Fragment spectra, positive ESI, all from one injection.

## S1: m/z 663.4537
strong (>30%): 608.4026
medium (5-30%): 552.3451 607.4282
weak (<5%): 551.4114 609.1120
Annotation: Composition C42H64O4P+; not identified further. This scan alone may not settle the call. It comes off at 128 s.

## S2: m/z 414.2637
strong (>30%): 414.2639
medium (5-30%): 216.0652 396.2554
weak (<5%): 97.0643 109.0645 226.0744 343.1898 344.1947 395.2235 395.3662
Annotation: Best ion formula, uncertain: C25H36NO4+. It comes off at 136 s.
Peak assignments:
  414.2639 C25H36NO4+ precursor
  343.1898 C21H27O4+ (loss of C4H9N)
  216.0652 C12H10NO3+
  109.0645 C7H9O+
  97.0643 C6H9O+

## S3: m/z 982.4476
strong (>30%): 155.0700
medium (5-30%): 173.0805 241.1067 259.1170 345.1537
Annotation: C44H72NO23+; most likely C44H68O23 as [M+NH4]+. No structure assigned. It comes off at 139 s.
Ranked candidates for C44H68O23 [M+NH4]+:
  0.20 CC(O)CC(=O)OC(C)CC(=O)OC(C)CC(=O)OC(C)CC(=O)OC(C)CC(=O)OC(C)CC(=O)OC(C)CC(=O)OC(C)CC(=O)OC(C)CC(=O)OC(C)CC(=O)OC(C)CC(=O)O (in silico)
  0.80 not listed
Peak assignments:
  345.1537 C16H25O8+
  259.1170 C12H19O6+
  241.1067 C12H17O5+
  173.0805 C8H13O4+
  155.0700 C8H11O3+

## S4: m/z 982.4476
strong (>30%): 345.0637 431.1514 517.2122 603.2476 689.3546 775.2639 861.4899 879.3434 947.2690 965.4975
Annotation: Best ion formula, uncertain: C44H72NO23+. This scan alone may not settle the call. It comes off at 140 s.
Peak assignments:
  879.3434 C39H59O22+
  689.3546 C30H57O17+
  603.2476 C24H43O17+
  431.1514 C19H27O11+
  345.0637 C10H17O13+

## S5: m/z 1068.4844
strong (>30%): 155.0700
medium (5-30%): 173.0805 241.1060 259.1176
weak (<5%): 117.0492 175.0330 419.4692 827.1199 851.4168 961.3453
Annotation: C48H78NO25+; most likely C48H74O25 as [M+NH4]+. No structure assigned. This scan alone may not settle the call. It comes off at 140 s.
Ranked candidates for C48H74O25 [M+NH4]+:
  0.17 CC(O)CC(=O)OC(C)CC(=O)OC(C)CC(=O)OC(C)CC(=O)OC(C)CC(=O)OC(C)CC(=O)OC(C)CC(=O)OC(C)CC(=O)OC(C)CC(=O)OC(C)CC(=O)OC(C)CC(=O)OC(C)CC(=O)O (in silico)
  0.83 not listed
Peak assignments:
  259.1176 C12H19O6+
  241.1060 C12H17O5+
  173.0805 C8H13O4+
  155.0700 C8H11O3+

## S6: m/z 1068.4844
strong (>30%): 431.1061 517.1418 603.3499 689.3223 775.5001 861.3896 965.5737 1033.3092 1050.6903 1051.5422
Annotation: Best ion formula, uncertain: C48H78NO25+. This scan alone may not settle the call. It comes off at 140 s.

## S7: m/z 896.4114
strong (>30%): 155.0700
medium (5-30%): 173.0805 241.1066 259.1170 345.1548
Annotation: [M+NH4]+ of C40H62O21, probably CC(O)CC(=O)OC(C)CC(=O)OC(C)CC(=O)OC(C)CC(=O)OC(C)CC(=O)OC(C)CC(=O)OC(C)CC(=O)OC(C)CC(=O)OC(C)CC(=O)OC(C)CC(=O)O. It comes off at 140 s.
Ranked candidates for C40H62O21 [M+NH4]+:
  0.72 CC(O)CC(=O)OC(C)CC(=O)OC(C)CC(=O)OC(C)CC(=O)OC(C)CC(=O)OC(C)CC(=O)OC(C)CC(=O)OC(C)CC(=O)OC(C)CC(=O)OC(C)CC(=O)O
  0.28 not listed
Peak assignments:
  345.1548 C16H25O8+
  259.1170 C12H19O6+
  241.1066 C12H17O5+
  173.0805 C8H13O4+
  155.0700 C8H11O3+

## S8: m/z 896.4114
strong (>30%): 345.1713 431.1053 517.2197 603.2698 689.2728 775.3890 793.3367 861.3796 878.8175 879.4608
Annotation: Best ion formula, uncertain: C40H66NO21+. This scan alone may not settle the call. It comes off at 140 s.

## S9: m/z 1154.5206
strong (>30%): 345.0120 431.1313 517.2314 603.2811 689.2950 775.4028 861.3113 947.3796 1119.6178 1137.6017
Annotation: Best ion formula, uncertain: C52H84NO27+. This scan alone may not settle the call. It comes off at 141 s.
Peak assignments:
  947.3796 C39H65NO25+•
  861.3113 C34H55NO24+•
  517.2314 C27H35NO9+•
  431.1313 C22H23O9+
  345.0120 C5H13O17+

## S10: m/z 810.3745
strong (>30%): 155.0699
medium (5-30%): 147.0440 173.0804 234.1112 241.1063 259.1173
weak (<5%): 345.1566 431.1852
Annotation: Tentatively CC(O)CC(=O)OC(C)CC(=O)OC(C)CC(=O)OC(C)CC(=O)OC(C)CC(=O)OC(C)CC(=O)OC(C)CC(=O)OC(C)CC(=O)OC(C)CC(=O)O (C36H56O19, [M+NH4]+). It comes off at 141 s.
Ranked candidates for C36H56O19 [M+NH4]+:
  0.66 CC(O)CC(=O)OC(C)CC(=O)OC(C)CC(=O)OC(C)CC(=O)OC(C)CC(=O)OC(C)CC(=O)OC(C)CC(=O)OC(C)CC(=O)OC(C)CC(=O)O
  0.34 not listed
Peak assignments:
  259.1173 C12H19O6+
  241.1063 C12H17O5+
  234.1112 C13H16NO3+
  173.0804 C8H13O4+
  155.0699 C8H11O3+
  147.0440 C9H7O2+

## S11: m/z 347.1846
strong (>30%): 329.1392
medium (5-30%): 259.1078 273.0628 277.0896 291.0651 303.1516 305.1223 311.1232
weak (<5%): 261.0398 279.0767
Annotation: Composition C20H27O5+; not identified further. This scan alone may not settle the call. Some main peaks are unassigned, so the spectrum may be mixed. It comes off at 146 s.

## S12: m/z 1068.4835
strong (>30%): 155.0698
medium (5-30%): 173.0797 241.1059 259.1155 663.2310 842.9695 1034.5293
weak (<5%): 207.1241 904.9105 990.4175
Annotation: C48H78NO25+; most likely C48H74O25 as [M+NH4]+. No structure assigned. This scan alone may not settle the call. It comes off at 149 s.
Ranked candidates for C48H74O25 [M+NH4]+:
  0.17 CC(O)CC(=O)OC(C)CC(=O)OC(C)CC(=O)OC(C)CC(=O)OC(C)CC(=O)OC(C)CC(=O)OC(C)CC(=O)OC(C)CC(=O)OC(C)CC(=O)OC(C)CC(=O)OC(C)CC(=O)OC(C)CC(=O)O (in silico)
  0.83 not listed
Peak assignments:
  990.4175 C45H68NO23+ (loss of C3H10O2)
  663.2310 C25H43O20+
  259.1155 C12H19O6+
  241.1059 C12H17O5+
  173.0797 C8H13O4+
  155.0698 C8H11O3+

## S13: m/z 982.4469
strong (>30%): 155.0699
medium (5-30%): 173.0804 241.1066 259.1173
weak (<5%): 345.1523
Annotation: C44H72NO23+; most likely C44H68O23 as [M+NH4]+. No structure assigned. It comes off at 150 s.
Ranked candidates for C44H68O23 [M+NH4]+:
  0.20 CC(O)CC(=O)OC(C)CC(=O)OC(C)CC(=O)OC(C)CC(=O)OC(C)CC(=O)OC(C)CC(=O)OC(C)CC(=O)OC(C)CC(=O)OC(C)CC(=O)OC(C)CC(=O)OC(C)CC(=O)O (in silico)
  0.80 not listed
Peak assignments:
  345.1523 C16H25O8+
  259.1173 C12H19O6+
  241.1066 C12H17O5+
  173.0804 C8H13O4+
  155.0699 C8H11O3+

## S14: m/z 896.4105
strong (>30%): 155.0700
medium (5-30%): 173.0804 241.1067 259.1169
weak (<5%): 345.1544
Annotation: [M+NH4]+ of C40H62O21, probably CC(O)CC(=O)OC(C)CC(=O)OC(C)CC(=O)OC(C)CC(=O)OC(C)CC(=O)OC(C)CC(=O)OC(C)CC(=O)OC(C)CC(=O)OC(C)CC(=O)OC(C)CC(=O)O. It comes off at 150 s.
Ranked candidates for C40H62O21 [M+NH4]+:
  0.71 CC(O)CC(=O)OC(C)CC(=O)OC(C)CC(=O)OC(C)CC(=O)OC(C)CC(=O)OC(C)CC(=O)OC(C)CC(=O)OC(C)CC(=O)OC(C)CC(=O)OC(C)CC(=O)O
  0.29 not listed
Peak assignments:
  345.1544 C16H25O8+
  259.1169 C12H19O6+
  241.1067 C12H17O5+
  173.0804 C8H13O4+
  155.0700 C8H11O3+

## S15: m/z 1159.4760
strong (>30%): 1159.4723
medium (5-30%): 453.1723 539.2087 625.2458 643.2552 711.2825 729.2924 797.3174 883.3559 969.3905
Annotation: C52H80NaO27+; most likely C52H80O27 as [M+Na]+. No structure assigned. It comes off at 151 s.
Ranked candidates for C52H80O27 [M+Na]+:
  0.17 CC(O)CC(=O)OC(C)CC(=O)OC(C)CC(=O)OC(C)CC(=O)OC(C)CC(=O)OC(C)CC(=O)OC(C)CC(=O)OC(C)CC(=O)OC(C)CC(=O)OC(C)CC(=O)OC(C)CC(=O)OC(C)CC(=O)OC(C)CC(=O)O (in silico)
  0.83 not listed

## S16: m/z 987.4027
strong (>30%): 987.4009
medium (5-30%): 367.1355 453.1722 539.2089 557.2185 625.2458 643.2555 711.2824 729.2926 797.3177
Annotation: C44H68NaO23+; most likely C44H68O23 as [M+Na]+. No structure assigned. It comes off at 152 s.
Ranked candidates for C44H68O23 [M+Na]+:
  0.15 CC(O)CC(=O)OC(C)CC(=O)OC(C)CC(=O)OC(C)CC(=O)OC(C)CC(=O)OC(C)CC(=O)OC(C)CC(=O)OC(C)CC(=O)OC(C)CC(=O)OC(C)CC(=O)OC(C)CC(=O)O (in silico)
  0.85 not listed
Peak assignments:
  987.4009 C44H68NaO23+ precursor
  367.1355 C16H24NaO8+

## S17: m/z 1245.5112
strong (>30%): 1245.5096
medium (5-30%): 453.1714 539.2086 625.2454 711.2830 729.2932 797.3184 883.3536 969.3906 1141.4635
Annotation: C56H86NaO29+; most likely C56H86O29 as [M+Na]+. No structure assigned. It comes off at 152 s.
Ranked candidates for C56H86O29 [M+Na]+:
  0.17 CC(O)CC(=O)OC(C)CC(=O)OC(C)CC(=O)OC(C)CC(=O)OC(C)CC(=O)OC(C)CC(=O)OC(C)CC(=O)OC(C)CC(=O)OC(C)CC(=O)OC(C)CC(=O)OC(C)CC(=O)OC(C)CC(=O)OC(C)CC(=O)OC(C)CC(=O)O (in silico)
  0.83 not listed
Peak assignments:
  1245.5096 C56H86NaO29+ precursor
  453.1714 C20H30NaO10+

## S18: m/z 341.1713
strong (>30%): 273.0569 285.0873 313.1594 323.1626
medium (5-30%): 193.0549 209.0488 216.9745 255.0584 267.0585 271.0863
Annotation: Composition C19H26NaO4+; not identified further. This ion alone may not settle the call. Some main peaks are unassigned, so the spectrum may be mixed. It comes off at 154 s.

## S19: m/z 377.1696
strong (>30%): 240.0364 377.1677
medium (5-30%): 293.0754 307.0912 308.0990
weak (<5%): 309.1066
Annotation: Formula candidates: C19H25N2O6+ (score 0.77, explains 87%). If right, neutral C19H24N2O6, [M+H]+. Assuming C19H25N2O6+: fragment formulas: 307.0912 C14H15N2O6+, 293.0754 C13H13N2O6+. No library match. It comes off at 154 s.

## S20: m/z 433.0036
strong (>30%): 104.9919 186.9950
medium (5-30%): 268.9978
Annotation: Reads as salt cluster ion (C10H15O10Na6+). It comes off at 156 s.

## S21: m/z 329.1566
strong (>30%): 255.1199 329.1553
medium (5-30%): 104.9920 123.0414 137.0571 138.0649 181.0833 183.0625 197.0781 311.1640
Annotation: Best ion formula, uncertain: C14H26NaO7+. This ion alone may not settle the call. It comes off at 157 s.
Peak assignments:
  329.1553 C14H26NaO7+ precursor
  255.1199 C11H20NaO5+ (loss of C3H6O2)
  197.0781 C8H14NaO4+
  183.0625 C7H12NaO4+
  181.0833 C8H14NaO3+
  137.0571 C6H10NaO2+
  123.0414 C5H8NaO2+

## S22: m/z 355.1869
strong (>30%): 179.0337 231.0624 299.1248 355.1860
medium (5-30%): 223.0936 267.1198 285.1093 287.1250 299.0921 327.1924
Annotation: Best ion formula, uncertain: C20H28NaO4+. It comes off at 158 s.
Ranked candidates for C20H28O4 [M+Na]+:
  0.11 CCC(C)C(=O)C1=C(O)C(=O)C(CC=C(C)C)(CC=C(C)C)C1=O
  0.06 CC(C)=CCC1(CC=C(C)C)C(=O)C=C(O)C(C(=O)C(C)C)=C1O
  0.83 not listed
Peak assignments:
  355.1860 C20H28NaO4+ precursor
  327.1924 C19H28NaO3+ (loss of CO)
  299.1248 C16H20NaO4+ (loss of C4H8)
  287.1250 C15H20NaO4+ (loss of C5H8)
  285.1093 C15H18NaO4+ (loss of C5H10)
  231.0624 C11H12NaO4+
  223.0936 C10H16NaO4+
  179.0337 C9H7O4+

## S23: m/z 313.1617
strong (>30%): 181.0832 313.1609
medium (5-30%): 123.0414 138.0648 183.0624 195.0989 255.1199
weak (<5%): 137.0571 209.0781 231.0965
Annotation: C14H26NaO6+; most likely C14H26O6 as [M+Na]+. No structure assigned. It comes off at 158 s.
Peak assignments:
  313.1609 C14H26NaO6+ precursor
  255.1199 C11H20NaO5+ (loss of C3H6O)
  209.0781 C9H14NaO4+
  195.0989 C9H16NaO3+
  183.0624 C7H12NaO4+
  181.0832 C8H14NaO3+
  137.0571 C6H10NaO2+
  123.0414 C5H8NaO2+

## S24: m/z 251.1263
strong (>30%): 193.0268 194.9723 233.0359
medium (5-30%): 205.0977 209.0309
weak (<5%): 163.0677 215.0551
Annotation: Best ion formula, uncertain: C14H19O4+. This scan alone may not settle the call. Some main peaks are unassigned, so the spectrum may be mixed. It comes off at 159 s.

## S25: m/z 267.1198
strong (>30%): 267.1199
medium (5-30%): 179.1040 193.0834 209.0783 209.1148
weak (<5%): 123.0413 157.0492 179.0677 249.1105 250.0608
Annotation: Best ion formula, uncertain: C12H20NaO5+. It comes off at 159 s.
Peak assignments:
  267.1199 C12H20NaO5+ precursor
  209.1148 C10H18NaO3+ (loss of C2H2O2)
  209.0783 C9H14NaO4+ (loss of C3H6O)
  193.0834 C9H14NaO3+ (loss of C3H6O2)
  179.1040 C9H16NaO2+ (loss of C3H4O3)
  179.0677 C8H12NaO3+ (loss of C4H8O2)
  157.0492 C7H9O4+
  123.0413 C5H8NaO2+

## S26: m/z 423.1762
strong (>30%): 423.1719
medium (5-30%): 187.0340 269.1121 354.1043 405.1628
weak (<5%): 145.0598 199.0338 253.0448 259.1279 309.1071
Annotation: By mass alone: 145.0598 C5H9N2O3+. Formula candidates: C20H27N2O8+ (score 0.27, explains 79%). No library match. It comes off at 161 s.

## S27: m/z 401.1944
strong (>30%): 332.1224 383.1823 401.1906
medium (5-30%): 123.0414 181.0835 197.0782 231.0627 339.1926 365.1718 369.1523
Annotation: Formula candidates: C21H30NaO6+ (score 0.32, explains 94%). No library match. It comes off at 161 s.

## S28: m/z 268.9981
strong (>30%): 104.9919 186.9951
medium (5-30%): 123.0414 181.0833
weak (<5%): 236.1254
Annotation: Reads as salt cluster ion (C6H9O6Na4+). This scan alone may not settle the call. It comes off at 164 s.

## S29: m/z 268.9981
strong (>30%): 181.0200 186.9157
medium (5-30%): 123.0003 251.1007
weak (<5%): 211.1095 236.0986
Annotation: Reads as salt cluster ion (C6H9O6Na4+). This scan alone may not settle the call. It comes off at 164 s.

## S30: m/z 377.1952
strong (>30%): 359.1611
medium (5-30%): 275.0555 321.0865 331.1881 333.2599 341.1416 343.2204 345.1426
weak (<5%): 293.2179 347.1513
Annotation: Composition C21H29O6+; not identified further. This scan alone may not settle the call. Some main peaks are unassigned, so the spectrum may be mixed. It comes off at 165 s.

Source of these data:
Source given for the study: soil microbial community
Instrument: LTQ Orbitrap Velos Pro
Treatment: rewetting with water to 19% gravimetric water
Time: 90 min after wet-up
Material: arid grassland soil
Method: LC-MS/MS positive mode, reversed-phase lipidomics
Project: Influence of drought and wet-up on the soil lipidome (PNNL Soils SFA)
Keywords: soil lipidomics, drought, wet-up
